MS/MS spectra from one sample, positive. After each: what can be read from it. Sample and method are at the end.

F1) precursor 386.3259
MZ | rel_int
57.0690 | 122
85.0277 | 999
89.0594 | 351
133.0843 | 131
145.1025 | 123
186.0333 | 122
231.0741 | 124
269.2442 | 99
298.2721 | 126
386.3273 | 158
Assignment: Ion formula probably C22H44NO4+. RT = 1.5 min.
Peaks:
- m/z 57.0690 C4H9+
- m/z 85.0277 C4H5O2+
- m/z 298.2721 C18H36NO2+ (loss of C4H8O2)
- m/z 386.3273 C22H44NO4+ precursor

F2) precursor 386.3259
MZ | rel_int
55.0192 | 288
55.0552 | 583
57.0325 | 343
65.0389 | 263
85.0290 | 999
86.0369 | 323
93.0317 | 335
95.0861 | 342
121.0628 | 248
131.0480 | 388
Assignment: Ion formula probably C22H44NO4+. RT = 1.5 min

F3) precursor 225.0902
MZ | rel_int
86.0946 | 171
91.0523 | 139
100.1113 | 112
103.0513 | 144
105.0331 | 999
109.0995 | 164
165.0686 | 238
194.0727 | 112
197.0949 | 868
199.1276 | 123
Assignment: Neutral losses: CO to 197.0949, C2H4O2 to 165.0686. Fragments with one fitting formula: 100.1113 C6H14N+. No formula scored well. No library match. RT = 1.5 min

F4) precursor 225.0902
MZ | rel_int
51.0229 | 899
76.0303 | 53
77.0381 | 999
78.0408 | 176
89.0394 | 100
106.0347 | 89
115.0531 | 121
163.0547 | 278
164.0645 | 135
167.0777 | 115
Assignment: Ion formula probably C15H13O2+. RT = 1.5 min.
Peaks:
- m/z 51.0229 C4H3+
- m/z 77.0381 C6H5+
- m/z 115.0531 C9H7+
Structure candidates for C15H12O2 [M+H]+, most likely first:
- Flavanone, O=C1CC(c2ccccc2)Oc2ccccc21: 16%
- Isoflavanone, O=C1c2ccccc2OCC1c1ccccc1: 6%
- other: 78%

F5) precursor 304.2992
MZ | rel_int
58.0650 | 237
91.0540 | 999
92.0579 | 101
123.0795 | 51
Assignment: Likely Benzododecinium, CCCCCCCCCCCC[N+](C)(C)Cc1ccccc1 or a close isomer (C21H38N, [M]+). Class: Benzene and substituted derivatives. RT = 1.5 min.
Peaks:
- m/z 58.0650 C3H8N+
- m/z 91.0540 C7H7+
Structure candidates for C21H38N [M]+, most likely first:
- Benzododecinium, CCCCCCCCCCCC[N+](C)(C)Cc1ccccc1: 87%
- other: 13%

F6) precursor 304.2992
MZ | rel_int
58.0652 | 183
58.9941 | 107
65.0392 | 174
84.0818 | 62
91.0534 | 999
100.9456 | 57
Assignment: Likely Benzododecinium, CCCCCCCCCCCC[N+](C)(C)Cc1ccccc1 or a close isomer (C21H38N, [M]+). Class: Benzene and substituted derivatives. RT = 1.5 min.
Peaks:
- m/z 58.0652 C3H8N+
- m/z 65.0392 C5H5+
- m/z 91.0534 C7H7+
Structure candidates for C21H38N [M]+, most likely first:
- Benzododecinium, CCCCCCCCCCCC[N+](C)(C)Cc1ccccc1: 88%
- other: 12%

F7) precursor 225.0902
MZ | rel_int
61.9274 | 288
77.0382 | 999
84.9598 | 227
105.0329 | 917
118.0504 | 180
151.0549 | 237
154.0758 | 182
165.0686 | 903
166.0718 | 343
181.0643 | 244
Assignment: Likely formula C15H12O2 ([M+H]+, ion C15H13O2+). RT = 1.5 min.
Peaks:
- m/z 77.0382 C6H5+
- m/z 105.0329 C7H5O+
- m/z 165.0686 C13H9+ (loss of C2H4O2)
- m/z 181.0643 C13H9O+ (loss of C2H4O)
Structure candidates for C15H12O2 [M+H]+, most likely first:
- Dibenzoylmethane, O=C(CC(=O)c1ccccc1)c1ccccc1: 43%
- other: 57%

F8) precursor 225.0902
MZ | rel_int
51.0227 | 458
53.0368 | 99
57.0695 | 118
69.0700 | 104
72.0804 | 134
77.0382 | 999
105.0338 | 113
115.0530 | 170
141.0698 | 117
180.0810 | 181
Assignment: Ion formula probably C15H13O2+. RT = 1.5 min.
Peaks:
- m/z 51.0227 C4H3+
- m/z 77.0382 C6H5+
- m/z 105.0338 C7H5O+
- m/z 115.0530 C9H7+
- m/z 141.0698 C11H9+ (loss of C4H4O2)
Structure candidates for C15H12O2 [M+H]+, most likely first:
- Dibenzoylmethane, O=C(CC(=O)c1ccccc1)c1ccccc1: 16%
- Isoflavanone, O=C1c2ccccc2OCC1c1ccccc1: 3%
- other: 81%

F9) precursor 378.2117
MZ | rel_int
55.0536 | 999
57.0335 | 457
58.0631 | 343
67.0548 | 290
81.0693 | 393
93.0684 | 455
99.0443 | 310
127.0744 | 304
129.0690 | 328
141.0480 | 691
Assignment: Ion formula probably C17H32NO8+. This scan alone may not settle the call. RT = 1.5 min.
Peaks:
- m/z 55.0536 C4H7+
- m/z 57.0335 C3H5O+
- m/z 67.0548 C5H7+
- m/z 81.0693 C6H9+
- m/z 99.0443 C5H7O2+
- m/z 127.0744 C7H11O2+
- m/z 129.0690 C10H9+

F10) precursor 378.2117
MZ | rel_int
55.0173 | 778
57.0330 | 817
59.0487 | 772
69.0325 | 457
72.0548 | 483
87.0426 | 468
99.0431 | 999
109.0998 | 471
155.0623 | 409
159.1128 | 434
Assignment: Ion formula probably C17H32NO8+. RT = 1.6 min

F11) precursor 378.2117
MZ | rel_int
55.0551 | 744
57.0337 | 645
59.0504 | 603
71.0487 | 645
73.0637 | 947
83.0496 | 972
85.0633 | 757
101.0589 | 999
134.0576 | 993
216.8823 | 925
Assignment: Ion formula probably C17H32NO8+. RT = 1.6 min.
Peaks:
- m/z 57.0337 C3H5O+
- m/z 71.0487 C4H7O+
- m/z 73.0637 C4H9O+
- m/z 83.0496 C5H7O+
- m/z 101.0589 C5H9O2+

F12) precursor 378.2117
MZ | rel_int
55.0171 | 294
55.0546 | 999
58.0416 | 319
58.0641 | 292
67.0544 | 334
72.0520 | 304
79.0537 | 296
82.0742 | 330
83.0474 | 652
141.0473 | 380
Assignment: Ion formula probably C17H32NO8+. Some main peaks are unassigned, so the spectrum may be mixed. RT = 1.6 min

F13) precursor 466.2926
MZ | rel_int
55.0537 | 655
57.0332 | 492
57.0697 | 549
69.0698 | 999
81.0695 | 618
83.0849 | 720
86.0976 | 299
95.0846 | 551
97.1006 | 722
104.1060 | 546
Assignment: Probably LPE 17:1, C22H44NO7P, as [M+H]+. RT = 1.8 min.
Peaks:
- m/z 55.0537 C4H7+
- m/z 57.0332 C3H5O+
- m/z 57.0697 C4H9+
- m/z 69.0698 C5H9+
- m/z 81.0695 C6H9+
- m/z 83.0849 C6H11+
- m/z 95.0846 C7H11+
- m/z 97.1006 C7H13+
- m/z 104.1060 C5H14NO+

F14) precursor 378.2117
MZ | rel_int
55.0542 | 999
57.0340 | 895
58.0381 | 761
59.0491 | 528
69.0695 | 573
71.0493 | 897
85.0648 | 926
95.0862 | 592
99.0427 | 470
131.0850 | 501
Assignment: Ion formula probably C17H32NO8+. RT = 1.8 min.
Peaks:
- m/z 55.0542 C4H7+
- m/z 57.0340 C3H5O+
- m/z 59.0491 C3H7O+
- m/z 69.0695 C5H9+
- m/z 71.0493 C4H7O+
- m/z 85.0648 C5H9O+
- m/z 99.0427 C5H7O2+
- m/z 131.0850 C10H11+

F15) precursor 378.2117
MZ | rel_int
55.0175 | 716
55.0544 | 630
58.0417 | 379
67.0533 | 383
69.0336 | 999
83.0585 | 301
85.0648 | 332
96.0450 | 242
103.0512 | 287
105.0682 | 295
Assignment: Ion formula probably C17H32NO8+. This scan alone may not settle the call. RT = 1.8 min.
Peaks:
- m/z 55.0175 C3H3O+
- m/z 55.0544 C4H7+
- m/z 67.0533 C5H7+
- m/z 69.0336 C4H5O+
- m/z 85.0648 C5H9O+

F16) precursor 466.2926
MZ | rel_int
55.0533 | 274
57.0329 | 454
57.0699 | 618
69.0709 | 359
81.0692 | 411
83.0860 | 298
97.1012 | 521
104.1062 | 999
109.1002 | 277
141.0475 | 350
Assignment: The ion is C22H45NO7P+. This scan alone may not settle the call. RT = 1.9 min.
Peaks:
- m/z 55.0533 C4H7+
- m/z 57.0329 C3H5O+
- m/z 57.0699 C4H9+
- m/z 81.0692 C6H9+
- m/z 83.0860 C6H11+
- m/z 97.1012 C7H13+
- m/z 104.1062 C5H14NO+
- m/z 109.1002 C8H13+

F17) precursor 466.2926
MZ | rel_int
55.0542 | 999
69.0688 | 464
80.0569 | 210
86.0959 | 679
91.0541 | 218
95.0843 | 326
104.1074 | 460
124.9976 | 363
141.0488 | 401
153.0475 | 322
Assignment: Ion formula probably C22H45NO7P+. RT = 1.9 min.
Peaks:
- m/z 55.0542 C4H7+
- m/z 69.0688 C5H9+
- m/z 86.0959 C5H12N+
- m/z 91.0541 C7H7+
- m/z 95.0843 C7H11+
- m/z 104.1074 C5H14NO+
Structure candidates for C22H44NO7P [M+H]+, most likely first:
- LPE(17:1/0:0), CCCCCCC1CC1CCCCCCCC(=O)OCC(O)COP(=O)(O)OCCN: 14%
- other: 86%

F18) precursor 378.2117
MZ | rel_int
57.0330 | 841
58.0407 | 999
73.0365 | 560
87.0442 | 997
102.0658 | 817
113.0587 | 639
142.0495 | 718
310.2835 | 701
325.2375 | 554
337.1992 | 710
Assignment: Ion formula probably C17H32NO8+. This scan alone may not settle the call. RT = 1.9 min

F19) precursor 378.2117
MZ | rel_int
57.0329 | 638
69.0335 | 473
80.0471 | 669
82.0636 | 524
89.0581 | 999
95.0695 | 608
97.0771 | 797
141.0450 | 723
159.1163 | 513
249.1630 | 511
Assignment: Ion formula probably C17H32NO8+. This scan alone may not settle the call. Some main peaks are unassigned, so the spectrum may be mixed. RT = 1.9 min

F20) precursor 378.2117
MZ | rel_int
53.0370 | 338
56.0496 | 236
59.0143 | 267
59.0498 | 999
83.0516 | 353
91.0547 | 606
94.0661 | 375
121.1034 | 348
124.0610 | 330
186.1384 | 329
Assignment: Ion formula probably C17H32NO8+. This scan alone may not settle the call. RT = 1.9 min

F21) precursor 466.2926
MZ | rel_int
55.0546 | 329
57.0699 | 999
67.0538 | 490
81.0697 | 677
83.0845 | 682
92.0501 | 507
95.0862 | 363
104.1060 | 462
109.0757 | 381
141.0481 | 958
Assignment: Tentatively the lipid LPC 14:1 (C22H44NO7P, [M+H]+). This scan alone may not settle the call. RT = 1.9 min.
Peaks:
- m/z 55.0546 C4H7+
- m/z 57.0699 C4H9+
- m/z 67.0538 C5H7+
- m/z 81.0697 C6H9+
- m/z 83.0845 C6H11+
- m/z 92.0501 C6H6N+
- m/z 104.1060 C5H14NO+

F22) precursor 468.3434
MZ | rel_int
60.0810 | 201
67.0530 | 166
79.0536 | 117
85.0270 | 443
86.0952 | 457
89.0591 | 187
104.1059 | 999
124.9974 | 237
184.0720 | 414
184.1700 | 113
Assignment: Probably LPC O-15:0, C23H50NO6P, as [M+H]+. RT = 2.0 min.
Peaks:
- m/z 60.0810 C3H10N+
- m/z 67.0530 C5H7+
- m/z 79.0536 C6H7+
- m/z 86.0952 C5H12N+
- m/z 104.1059 C5H14NO+
- m/z 184.0720 C5H15NO4P+

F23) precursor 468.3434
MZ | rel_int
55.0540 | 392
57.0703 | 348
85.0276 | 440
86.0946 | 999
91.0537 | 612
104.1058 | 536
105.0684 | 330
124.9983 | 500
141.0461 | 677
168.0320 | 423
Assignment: The ion is C23H51NO6P+. Class: Glycerophospholipids. This scan alone may not settle the call. RT = 2.0 min.
Peaks:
- m/z 55.0540 C4H7+
- m/z 57.0703 C4H9+
- m/z 85.0276 C4H5O2+
- m/z 91.0537 C7H7+
- m/z 104.1058 C5H14NO+

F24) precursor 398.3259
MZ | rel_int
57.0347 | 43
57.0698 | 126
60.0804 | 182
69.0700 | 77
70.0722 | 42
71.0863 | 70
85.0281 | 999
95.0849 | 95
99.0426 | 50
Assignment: The ion is C23H44NO4+. This scan alone may not settle the call. RT = 2.0 min.
Peaks:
- m/z 57.0698 C4H9+
- m/z 60.0804 C3H10N+
- m/z 69.0700 C5H9+
- m/z 85.0281 C4H5O2+
- m/z 95.0849 C7H11+

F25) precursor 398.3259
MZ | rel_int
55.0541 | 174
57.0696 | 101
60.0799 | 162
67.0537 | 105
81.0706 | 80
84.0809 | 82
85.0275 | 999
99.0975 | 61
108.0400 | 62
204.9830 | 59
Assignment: The ion is C23H44NO4+. This scan alone may not settle the call. RT = 2.0 min.
Peaks:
- m/z 55.0541 C4H7+
- m/z 57.0696 C4H9+
- m/z 60.0799 C3H10N+
- m/z 67.0537 C5H7+
- m/z 84.0809 C5H10N+
- m/z 85.0275 C4H5O2+

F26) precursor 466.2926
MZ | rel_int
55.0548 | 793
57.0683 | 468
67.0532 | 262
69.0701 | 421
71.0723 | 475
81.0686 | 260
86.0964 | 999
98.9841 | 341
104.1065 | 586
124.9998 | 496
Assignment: Tentatively the lipid LPC 14:1 (C22H44NO7P, [M+H]+). RT = 2.1 min.
Peaks:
- m/z 55.0548 C4H7+
- m/z 67.0532 C5H7+
- m/z 69.0701 C5H9+
- m/z 81.0686 C6H9+
- m/z 86.0964 C5H12N+
- m/z 98.9841 H4O4P+
- m/z 104.1065 C5H14NO+
- m/z 124.9998 C2H6O4P+

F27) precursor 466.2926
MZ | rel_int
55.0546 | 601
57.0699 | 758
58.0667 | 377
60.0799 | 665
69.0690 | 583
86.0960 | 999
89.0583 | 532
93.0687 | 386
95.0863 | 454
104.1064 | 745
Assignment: Probably LPC 14:1, C22H44NO7P, as [M+H]+. RT = 2.1 min.
Peaks:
- m/z 55.0546 C4H7+
- m/z 57.0699 C4H9+
- m/z 60.0799 C3H10N+
- m/z 69.0690 C5H9+
- m/z 86.0960 C5H12N+
- m/z 93.0687 C7H9+
- m/z 104.1064 C5H14NO+

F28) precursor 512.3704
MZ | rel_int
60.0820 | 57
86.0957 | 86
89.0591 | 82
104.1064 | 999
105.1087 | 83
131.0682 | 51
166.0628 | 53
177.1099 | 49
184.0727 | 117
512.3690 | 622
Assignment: Likely formula C25H54NO7P ([M+H]+, ion C25H55NO7P+). RT = 2.2 min.
Peaks:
- m/z 86.0957 C5H12N+
- m/z 104.1064 C5H14NO+
- m/z 166.0628 C5H13NO3P+
- m/z 184.0727 C5H15NO4P+
- m/z 512.3690 C25H55NO7P+ precursor
Structure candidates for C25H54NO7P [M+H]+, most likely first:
- 1-O-(2-methoxyhexadecyl)-glycerol-3-phosphocholine, CCCCCCCCCCCCCCC(COCC(O)COP(=O)([O-])OCC[N+](C)(C)C)OC: 30%
- other: 70%

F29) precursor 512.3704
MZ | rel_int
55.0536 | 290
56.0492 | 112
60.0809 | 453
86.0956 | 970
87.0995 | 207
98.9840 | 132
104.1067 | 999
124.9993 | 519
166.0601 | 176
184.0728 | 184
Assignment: Likely formula C25H54NO7P ([M+H]+, ion C25H55NO7P+). RT = 2.2 min.
Peaks:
- m/z 55.0536 C4H7+
- m/z 56.0492 C3H6N+
- m/z 60.0809 C3H10N+
- m/z 86.0956 C5H12N+
- m/z 98.9840 H4O4P+
- m/z 104.1067 C5H14NO+
- m/z 124.9993 C2H6O4P+
- m/z 184.0728 C5H15NO4P+
Structure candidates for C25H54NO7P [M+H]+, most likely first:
- 1-O-(2-methoxyhexadecyl)-glycerol-3-phosphocholine, CCCCCCCCCCCCCCC(COCC(O)COP(=O)([O-])OCC[N+](C)(C)C)OC: 22%
- CCCCCCCCCCCCCCCC(C)(O)OCC(O)COP(=O)([O-])OCC[N+](C)(C)C: 4%
- other: 74%

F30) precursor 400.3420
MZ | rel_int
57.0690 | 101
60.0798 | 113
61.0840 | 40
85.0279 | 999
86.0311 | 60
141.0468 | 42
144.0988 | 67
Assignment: The ion is C23H46NO4+. This scan alone may not settle the call. RT = 2.2 min.
Peaks:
- m/z 57.0690 C4H9+
- m/z 60.0798 C3H10N+
- m/z 85.0279 C4H5O2+

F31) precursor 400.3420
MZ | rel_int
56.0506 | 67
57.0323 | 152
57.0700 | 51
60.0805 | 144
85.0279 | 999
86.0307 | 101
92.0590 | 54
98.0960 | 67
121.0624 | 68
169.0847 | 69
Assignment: The ion is C23H46NO4+. Class: Fatty Acyls. This scan alone may not settle the call. RT = 2.2 min.
Peaks:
- m/z 57.0700 C4H9+
- m/z 60.0805 C3H10N+
- m/z 85.0279 C4H5O2+
- m/z 98.0960 C6H12N+
- m/z 169.0847 C9H13O3+

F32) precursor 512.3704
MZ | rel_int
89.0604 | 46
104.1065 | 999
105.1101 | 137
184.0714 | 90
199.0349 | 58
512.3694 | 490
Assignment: Likely formula C25H54NO7P ([M+H]+, ion C25H55NO7P+). Class: Glycerophospholipids. This scan alone may not settle the call. RT = 2.2 min.
Peaks:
- m/z 104.1065 C5H14NO+
- m/z 199.0349 C5H12O6P+
- m/z 512.3694 C25H55NO7P+ precursor
Structure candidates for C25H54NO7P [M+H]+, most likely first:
- 1-O-(2-methoxyhexadecyl)-glycerol-3-phosphocholine, CCCCCCCCCCCCCCC(COCC(O)COP(=O)([O-])OCC[N+](C)(C)C)OC: 20%
- CCCCCCCCCCCCCCCC(C)(O)OCC(O)COP(=O)([O-])OCC[N+](C)(C)C: 3%
- other: 77%

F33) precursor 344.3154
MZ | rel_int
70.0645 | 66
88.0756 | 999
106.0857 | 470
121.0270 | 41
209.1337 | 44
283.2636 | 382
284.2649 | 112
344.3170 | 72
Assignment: [M+H]+ of C20H41NO3; a weak lead is N,N-bis(2-hydroxyethyl)hexadecanamide, CCCCCCCCCCCCCCCC(=O)N(CCO)CCO or something close to it. Class: Fatty Acyls. RT = 2.2 min.
Peaks:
- m/z 70.0645 C4H8N+
- m/z 88.0756 C4H10NO+
- m/z 106.0857 C4H12NO2+
- m/z 283.2636 C18H35O2+ (loss of C2H7NO)
- m/z 344.3170 C20H42NO3+ precursor
Structure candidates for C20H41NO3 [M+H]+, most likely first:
- N,N-bis(2-hydroxyethyl)hexadecanamide, CCCCCCCCCCCCCCCC(=O)N(CCO)CCO: 64%
- 2-(2-hydroxyethylamino)ethyl hexadecanoate, CCCCCCCCCCCCCCCC(=O)OCCNCCO (in silico): 4%
- other: 32%

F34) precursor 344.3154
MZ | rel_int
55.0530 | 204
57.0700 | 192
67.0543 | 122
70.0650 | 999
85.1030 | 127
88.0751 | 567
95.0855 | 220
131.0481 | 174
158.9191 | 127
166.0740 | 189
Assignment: Likely formula C20H41NO3 ([M+H]+, ion C20H42NO3+). Class: Fatty Acyls. RT = 2.2 min.
Peaks:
- m/z 57.0700 C4H9+
- m/z 67.0543 C5H7+
- m/z 70.0650 C4H8N+
- m/z 88.0751 C4H10NO+
- m/z 95.0855 C7H11+

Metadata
Organism: Tunicata
Mass spectrometer: 6545 Q-TOF LC/MS
Preparation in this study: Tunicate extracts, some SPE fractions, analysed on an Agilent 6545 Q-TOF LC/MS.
Material: tunicate
Method: Agilent 6545 Q-TOF LC/MS
Data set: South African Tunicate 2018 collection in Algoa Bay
